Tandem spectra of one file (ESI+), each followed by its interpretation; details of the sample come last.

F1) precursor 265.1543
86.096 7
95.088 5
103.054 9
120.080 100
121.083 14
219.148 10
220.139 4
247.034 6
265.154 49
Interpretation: Likely Phenylalanylvaline, CC(C)C(NC(=O)C(N)Cc1ccccc1)C(=O)O or a close isomer (C14H20N2O3, [M+H]+). Class: Carboxylic acids and derivatives. A better scan would help confirm this. Confidence 0.75. It comes off at 91 s.
Structure candidates for C14H20N2O3 [M+H]+, most likely first: Phenylalanylvaline, CC(C)C(NC(=O)C(N)Cc1ccccc1)C(=O)O (75%) | other (25%)
Assigned peaks: 86.096 C5H12N+ | 103.054 C8H7+ | 120.080 C8H10N+ | 219.148 C13H19N2O+ | 265.154 precursor

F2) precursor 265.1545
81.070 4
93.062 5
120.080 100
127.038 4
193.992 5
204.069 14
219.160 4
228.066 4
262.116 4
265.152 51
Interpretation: C14H21N2O3+; most likely C14H20N2O3 as [M+H]+. No structure assigned. Class: Carboxylic acids and derivatives. Confidence 0.79. It comes off at 92 s.
Assigned peaks: 81.070 C6H9+ | 120.080 C8H10N+ | 127.038 C6H7O3+ | 265.152 precursor

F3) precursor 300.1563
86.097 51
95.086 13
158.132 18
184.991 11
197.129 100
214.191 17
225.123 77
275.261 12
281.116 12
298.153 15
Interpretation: Ion formula probably C13H22N3O5+. Confidence 0.56. It comes off at 94 s.
Assigned peaks: 86.097 C5H12N+ | 95.086 C7H11+ | 197.129 C10H17N2O2+ | 225.123 C11H17N2O3+

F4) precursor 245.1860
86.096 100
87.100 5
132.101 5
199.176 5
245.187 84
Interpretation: C12H25N2O3+; most likely C12H24N2O3 as [M+H]+. No structure assigned. A better scan would help confirm this. Confidence 0.85. It comes off at 100 s.
Structure candidates for C12H24N2O3 [M+H]+, most likely first: Leucylleucine, CC(C)CC(N)C(=O)NC(CC(C)C)C(=O)O (20%) | H-Leu-Ile-OH, CCC(C)C(NC(=O)C(N)CC(C)C)C(=O)O (5%) | H-Ile-Leu-OH, CCC(C)C(N)C(=O)NC(CC(C)C)C(=O)O (4%) | other (71%)
Assigned peaks: 86.096 C5H12N+ | 132.101 C6H14NO2+ | 245.187 precursor

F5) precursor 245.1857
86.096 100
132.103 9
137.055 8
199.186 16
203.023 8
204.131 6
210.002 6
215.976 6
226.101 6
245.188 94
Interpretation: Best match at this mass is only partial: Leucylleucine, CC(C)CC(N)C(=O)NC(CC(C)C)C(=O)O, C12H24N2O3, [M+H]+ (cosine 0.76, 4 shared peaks). Low-mass fragments fit 132.103 C6H14NO2+, 86.096 C5H12N+. Possible markers: 86.096 (leucine or isoleucine immonium). It comes off at 102 s.

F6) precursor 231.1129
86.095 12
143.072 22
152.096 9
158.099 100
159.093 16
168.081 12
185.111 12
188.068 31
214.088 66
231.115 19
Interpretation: Composition C13H15N2O2+; not identified further. A better scan would help confirm this. Some main peaks are unassigned, so the spectrum may be mixed. It comes off at 106 s.

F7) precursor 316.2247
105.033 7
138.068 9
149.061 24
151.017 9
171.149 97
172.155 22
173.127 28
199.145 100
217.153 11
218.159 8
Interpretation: Tentatively CC(C)C(N)C(=O)NC(C(=O)NC(C(=O)O)C(C)C)C(C)C or a related isomer (C15H29N3O4, [M+H]+). A better scan would help confirm this. Confidence 0.51. It comes off at 115 s.
Structure candidates for C15H29N3O4 [M+H]+, most likely first: CC(C)C(N)C(=O)NC(C(=O)NC(C(=O)O)C(C)C)C(C)C (51%) | other (49%)
Assigned peaks: 105.033 C7H5O+ | 171.149 C9H19N2O+ | 173.127 C8H17N2O2+ | 199.145 C10H19N2O2+ | 217.153 C10H21N2O3+

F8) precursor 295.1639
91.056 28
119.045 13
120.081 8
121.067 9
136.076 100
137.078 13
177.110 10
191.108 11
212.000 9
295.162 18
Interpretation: Tentatively H-Tyr-Leu-OH, CC(C)CC(NC(=O)C(N)Cc1ccc(O)cc1)C(=O)O or a related isomer (C15H22N2O4, [M+H]+). A better scan would help confirm this. Confidence 0.55. It comes off at 116 s.
Assigned peaks: 119.045 C3H7N2O3+ | 120.081 C8H10N+ | 136.076 C8H10NO+ | 295.162 precursor

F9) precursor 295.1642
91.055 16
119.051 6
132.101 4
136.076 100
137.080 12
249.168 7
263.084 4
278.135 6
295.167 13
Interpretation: Tentatively H-Tyr-Leu-OH, CC(C)CC(NC(=O)C(N)Cc1ccc(O)cc1)C(=O)O or a related isomer (C15H22N2O4, [M+H]+). Class: Carboxylic acids and derivatives. A better scan would help confirm this. Confidence 0.55. It comes off at 117 s.
Assigned peaks: 91.055 C7H7+ | 132.101 C6H14NO2+ | 136.076 C8H10NO+ | 295.167 precursor

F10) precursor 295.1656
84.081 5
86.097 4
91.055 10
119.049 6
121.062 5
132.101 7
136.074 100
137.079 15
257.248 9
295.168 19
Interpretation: Composition C15H23N2O4+; not identified further. A better scan would help confirm this. It comes off at 118 s.

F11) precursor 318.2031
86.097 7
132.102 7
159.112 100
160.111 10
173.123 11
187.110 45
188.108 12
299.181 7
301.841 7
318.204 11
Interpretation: C14H28N3O5+; most likely C14H27N3O5 as [M+H]+. No structure assigned. A better scan would help confirm this. Confidence 0.75. It comes off at 123 s.
Structure candidates for C14H27N3O5 [M+H]+, most likely first: Ser-Ile-Val, CCC(C)C(NC(=O)C(N)CO)C(=O)NC(C(=O)O)C(C)C (26%) | Ser-Leu-Val, CC(C)CC(NC(=O)C(N)CO)C(=O)NC(C(=O)O)C(C)C (13%) | Leu-Ser-Val, CC(C)CC(N)C(=O)NC(CO)C(=O)NC(C(=O)O)C(C)C (5%) | other (56%)
Assigned peaks: 86.097 C5H12N+ | 132.102 C6H14NO2+ | 159.112 C7H15N2O2+ | 160.111 C11H14N+ | 318.204 precursor

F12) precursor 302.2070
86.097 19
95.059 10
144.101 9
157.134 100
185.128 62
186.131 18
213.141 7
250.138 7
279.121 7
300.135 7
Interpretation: C14H28N3O4+; most likely C14H27N3O4 as [M+H]+. No structure assigned. Confidence 0.76. It comes off at 125 s.
Structure candidates for C14H27N3O4 [M+H]+, most likely first: Ile-Ala-Val, CCC(C)C(N)C(=O)NC(C)C(=O)NC(C(=O)O)C(C)C (12%) | Ala-Leu-Val, CC(C)CC(NC(=O)C(C)N)C(=O)NC(C(=O)O)C(C)C (8%) | Ala-Ile-Val, CCC(C)C(NC(=O)C(C)N)C(=O)NC(C(=O)O)C(C)C (5%) | CNCC(=O)NC(CC(C)C)C(=O)NC(C(=O)O)C(C)C (in silico) (4%) | CCC(C)C(NC(=O)CNC)C(=O)NC(C(=O)O)C(C)C (in silico) (3%) | other (68%)
Assigned peaks: 86.097 C5H12N+ | 95.059 C5H7N2+ | 144.101 C7H14NO2+ | 157.134 C8H17N2O+ | 185.128 C9H17N2O2+

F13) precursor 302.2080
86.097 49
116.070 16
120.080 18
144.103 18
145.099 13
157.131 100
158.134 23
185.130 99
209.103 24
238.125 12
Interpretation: Ion formula probably C14H28N3O4+. A better scan would help confirm this. It comes off at 126 s.

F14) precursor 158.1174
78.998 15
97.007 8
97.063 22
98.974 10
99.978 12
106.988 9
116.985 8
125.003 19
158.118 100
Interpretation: Ion formula probably C8H16NO2+. A better scan would help confirm this. It comes off at 127 s.

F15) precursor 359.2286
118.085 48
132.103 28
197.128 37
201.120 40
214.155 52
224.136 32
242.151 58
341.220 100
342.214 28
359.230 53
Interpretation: Ion formula probably C16H31N4O5+. Confidence 0.80. It comes off at 129 s.
Assigned peaks: 132.103 C6H14NO2+ | 197.128 C10H17N2O2+ | 214.155 C10H20N3O2+ | 242.151 C11H20N3O3+ | 341.220 C16H29N4O4+ | 359.230 precursor

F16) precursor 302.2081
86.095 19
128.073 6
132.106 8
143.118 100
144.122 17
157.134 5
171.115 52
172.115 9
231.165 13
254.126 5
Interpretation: C14H28N3O4+; most likely C14H27N3O4 as [M+H]+. No structure assigned. A better scan would help confirm this. Confidence 0.87. It comes off at 131 s.
Structure candidates for C14H27N3O4 [M+H]+, most likely first: Ala-Leu-Val, CC(C)CC(NC(=O)C(C)N)C(=O)NC(C(=O)O)C(C)C (15%) | Ala-Ile-Val, CCC(C)C(NC(=O)C(C)N)C(=O)NC(C(=O)O)C(C)C (8%) | Ala-Val-Leu, CC(C)CC(NC(=O)C(NC(=O)C(C)N)C(C)C)C(=O)O (3%) | other (74%)
Assigned peaks: 86.095 C5H12N+ | 143.118 C7H15N2O+ | 157.134 C8H17N2O+

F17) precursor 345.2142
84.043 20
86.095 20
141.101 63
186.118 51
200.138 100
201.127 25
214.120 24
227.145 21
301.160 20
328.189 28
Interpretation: Ion formula probably C15H29N4O5+. A better scan would help confirm this. It comes off at 131 s.

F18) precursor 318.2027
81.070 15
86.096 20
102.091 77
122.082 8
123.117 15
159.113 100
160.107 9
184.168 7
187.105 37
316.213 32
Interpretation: C14H28N3O5+; most likely C14H27N3O5 as [M+H]+. No structure assigned. A better scan would help confirm this. Confidence 0.76. It comes off at 131 s.
Structure candidates for C14H27N3O5 [M+H]+, most likely first: Ser-Ile-Val, CCC(C)C(NC(=O)C(N)CO)C(=O)NC(C(=O)O)C(C)C (26%) | Ser-Leu-Val, CC(C)CC(NC(=O)C(N)CO)C(=O)NC(C(=O)O)C(C)C (13%) | Leu-Ser-Val, CC(C)CC(N)C(=O)NC(CO)C(=O)NC(C(=O)O)C(C)C (5%) | other (56%)
Assigned peaks: 81.070 C6H9+ | 86.096 C5H12N+ | 102.091 C5H12NO+ | 122.082 C4H12NO3+ | 123.117 C9H15+ | 159.113 C7H15N2O2+ | 160.107 C6H14N3O2+

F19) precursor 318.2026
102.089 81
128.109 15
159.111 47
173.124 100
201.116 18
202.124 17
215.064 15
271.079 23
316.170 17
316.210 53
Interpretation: Composition C14H28N3O5+; not identified further. A better scan would help confirm this. Some main peaks are unassigned, so the spectrum may be mixed. It comes off at 132 s.

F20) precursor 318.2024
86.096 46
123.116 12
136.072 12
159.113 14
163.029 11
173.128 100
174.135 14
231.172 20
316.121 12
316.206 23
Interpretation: C14H28N3O5+; most likely C14H27N3O5 as [M+H]+. No structure assigned. Confidence 0.82. It comes off at 133 s.
Structure candidates for C14H27N3O5 [M+H]+, most likely first: Ser-Ile-Val, CCC(C)C(NC(=O)C(N)CO)C(=O)NC(C(=O)O)C(C)C (32%) | Ser-Leu-Val, CC(C)CC(NC(=O)C(N)CO)C(=O)NC(C(=O)O)C(C)C (16%) | Leu-Ser-Val, CC(C)CC(N)C(=O)NC(CO)C(=O)NC(C(=O)O)C(C)C (6%) | other (46%)
Assigned peaks: 86.096 C5H12N+ | 123.116 C9H15+ | 136.072 C3H10N3O3+ | 159.113 C7H15N2O2+ | 173.128 C8H17N2O2+

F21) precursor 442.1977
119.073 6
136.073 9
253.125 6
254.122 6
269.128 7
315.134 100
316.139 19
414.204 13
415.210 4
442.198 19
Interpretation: Ion formula probably C23H28N3O6+. Confidence 0.55. It comes off at 138 s.
Assigned peaks: 269.128 C16H17N2O2+ | 315.134 C17H19N2O4+ | 414.204 C22H28N3O5+ | 442.198 precursor

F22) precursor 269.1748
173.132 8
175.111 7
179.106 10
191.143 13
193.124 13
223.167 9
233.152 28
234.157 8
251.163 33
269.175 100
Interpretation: C15H25O4+; most likely C15H24O4 as [M+H]+. No structure assigned. Confidence 0.84. It comes off at 140 s.
Structure candidates for C15H24O4 [M+H]+, most likely first: Deoxydihydro-artemisinin, CC1CCC2C(C)C(O)OC3OC4(C)CCC1C32O4 (10%) | CC1CCC2C(C)COC3OC4(C)CCC1C32OO4 (3%) | other (87%)
Assigned peaks: 173.132 C13H17+ | 175.111 C12H15O+ | 179.106 C11H15O2+ | 191.143 C13H19O+ | 233.152 C15H21O2+ | 251.163 C15H23O3+ | 269.175 precursor

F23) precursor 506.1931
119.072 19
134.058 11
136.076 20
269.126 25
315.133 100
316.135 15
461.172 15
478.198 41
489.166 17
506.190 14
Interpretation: Ion formula probably C27H28N3O7+. Confidence 0.76. It comes off at 142 s.
Structure candidates for C27H27N3O7 [M+H]+, most likely first: NC1Cc2ccc(O)c(c2)Oc2ccc(cc2)CC(C(=O)O)NC(=O)C(Cc2ccc(O)cc2)NC1=O (in silico) (12%) | other (88%)
Assigned peaks: 119.072 C8H9N+• | 136.076 C8H10NO+ | 269.126 C16H17N2O2+ | 315.133 C17H19N2O4+ | 461.172 C26H25N2O6+ | 478.198 C26H28N3O6+ | 489.166 C27H25N2O7+ | 506.190 precursor

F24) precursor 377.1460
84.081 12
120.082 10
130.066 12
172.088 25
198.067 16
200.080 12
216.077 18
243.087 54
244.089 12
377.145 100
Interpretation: [M+H]+ of C17H20N4O6; best candidate, uncertain: Riboflavin, Cc1cc2nc3c(=O)[nH]c(=O)nc-3n(CC(O)C(O)C(O)CO)c2cc1C. Class: Pteridines and derivatives. Confidence 0.67. It comes off at 143 s.
Structure candidates for C17H20N4O6 [M+H]+, most likely first: Riboflavin, Cc1cc2nc3c(=O)[nH]c(=O)nc-3n(CC(O)C(O)C(O)CO)c2cc1C (67%) | Cc1cc2nc(-c3nnco3)c(=O)n(CC(O)C(O)C(O)CO)c2cc1C (9%) | Cc1cc2nc3[nH]c(=O)n(CC(O)C(O)C(O)CO)c(=O)c3nc2cc1C (8%) | Cc1cccc2c1nc1c(=O)n(C)c(=O)nc-1n2CC(O)C(O)C(O)CO (6%) | other (10%)
Assigned peaks: 84.081 C5H10N+ | 172.088 C12H12O+• | 200.080 C11H10N3O+ | 216.077 C11H10N3O2+ | 377.145 precursor

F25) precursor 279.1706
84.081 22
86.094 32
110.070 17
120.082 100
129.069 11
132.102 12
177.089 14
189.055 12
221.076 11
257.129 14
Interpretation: C15H23N2O3+; most likely C15H22N2O3 as [M+H]+. No structure assigned. It comes off at 144 s.

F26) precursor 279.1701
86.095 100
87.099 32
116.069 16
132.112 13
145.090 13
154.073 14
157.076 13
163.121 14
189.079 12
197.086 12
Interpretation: Composition C15H23N2O3+; not identified further. A better scan would help confirm this. Some main peaks are unassigned, so the spectrum may be mixed. It comes off at 145 s.

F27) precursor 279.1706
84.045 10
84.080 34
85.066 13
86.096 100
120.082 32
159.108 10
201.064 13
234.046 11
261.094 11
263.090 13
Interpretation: C15H23N2O3+; most likely C15H22N2O3 as [M+H]+. No structure assigned. Class: Carboxylic acids and derivatives. A better scan would help confirm this. Confidence 0.87. It comes off at 146 s.
Assigned peaks: 84.045 C4H6NO+ | 84.080 C5H10N+ | 86.096 C5H12N+

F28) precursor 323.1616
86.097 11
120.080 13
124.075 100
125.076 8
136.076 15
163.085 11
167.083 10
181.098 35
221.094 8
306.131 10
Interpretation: Ion formula probably C16H23N2O5+. A better scan would help confirm this. Confidence 0.63. It comes off at 146 s.
Assigned peaks: 86.097 C5H12N+ | 120.080 C8H10N+ | 124.075 C7H10NO+ | 136.076 C8H10NO+ | 163.085 C9H11N2O+ | 181.098 C9H13N2O2+

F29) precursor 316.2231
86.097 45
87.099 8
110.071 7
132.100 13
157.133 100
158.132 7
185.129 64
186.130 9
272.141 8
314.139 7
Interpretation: C15H30N3O4+; most likely C15H29N3O4 as [M+H]+. No structure assigned. A better scan would help confirm this. Confidence 0.93. It comes off at 147 s.
Assigned peaks: 110.071 C5H8N3+ | 157.133 C8H17N2O+ | 185.129 C9H17N2O2+

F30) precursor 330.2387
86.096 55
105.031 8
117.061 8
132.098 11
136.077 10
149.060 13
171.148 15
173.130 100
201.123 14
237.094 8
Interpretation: Composition C16H32N3O4+; not identified further. A better scan would help confirm this. It comes off at 147 s.
